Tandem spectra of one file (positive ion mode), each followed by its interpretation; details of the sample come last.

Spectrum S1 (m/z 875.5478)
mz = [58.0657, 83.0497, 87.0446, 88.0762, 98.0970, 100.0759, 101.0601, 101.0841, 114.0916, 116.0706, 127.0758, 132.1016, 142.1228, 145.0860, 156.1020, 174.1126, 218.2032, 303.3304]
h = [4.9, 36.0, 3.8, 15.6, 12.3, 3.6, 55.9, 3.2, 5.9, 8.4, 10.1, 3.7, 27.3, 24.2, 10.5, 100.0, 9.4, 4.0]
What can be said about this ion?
By mass alone: 174.1126 C8H16NO3+, 156.1020 C8H14NO2+, 145.0860 C7H13O3+, 142.1228 C8H16NO+, 127.0758 C7H11O2+, 116.0706 C5H10NO2+, 114.0916 C6H12NO+, 101.0601 C5H9O2+, 98.0970 C6H12N+, 88.0762 C4H10NO+, 83.0497 C5H7O+. Elutes at 279 s.

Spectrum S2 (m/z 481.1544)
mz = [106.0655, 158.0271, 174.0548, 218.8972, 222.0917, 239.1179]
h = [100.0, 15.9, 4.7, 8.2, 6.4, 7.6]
annotation = ["C7H8N+", "C6H8NO2S+", "C10H8NO2+", "", "", ""]
Best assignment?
Likely CC1=C(C(=O)O)N2C(=O)C(NC(=O)C(NC(=O)C(N)c3ccccc3)c3ccccc3)C2SC1 or a close isomer (C24H24N4O5S, [M+H]+). Likely class: Lactams. Confidence 0.76. Elutes at 277 s.
Structure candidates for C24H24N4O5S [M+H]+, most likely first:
  CC1=C(C(=O)O)N2C(=O)C(NC(=O)C(NC(=O)C(N)c3ccccc3)c3ccccc3)C2SC1 (76%)
  none of these (24%)

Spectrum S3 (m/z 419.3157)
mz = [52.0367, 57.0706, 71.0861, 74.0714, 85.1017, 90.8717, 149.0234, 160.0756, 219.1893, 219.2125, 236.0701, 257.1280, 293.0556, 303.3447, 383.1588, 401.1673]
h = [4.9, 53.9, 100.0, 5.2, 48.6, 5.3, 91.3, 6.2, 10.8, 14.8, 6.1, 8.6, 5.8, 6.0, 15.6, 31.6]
annotation = ["", "C4H9+", "C5H11+", "", "C6H13+", "", "C8H5O3+", "", "", "", "", "", "", "", "", ""]
Identity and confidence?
Ion formula probably C26H43O4+. This spectrum alone may not be enough to confirm it. Confidence 0.77. Elutes at 279 s.

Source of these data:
Instrument: Q Exactive HF
Preparation in this study: Mixture of known natural product standards analysed on a Q Exactive HF with DDA MS/MS or all-ion fragmentation.
Run type: standard
Material: mixture of known natural products
Method: data dependent acquisition MS/MS (DDA), Q Exactive HF
Study: DDA MS/MS and AIF of a mixture of known Natural Products.
Tags: DDA, AIF, Natural Products
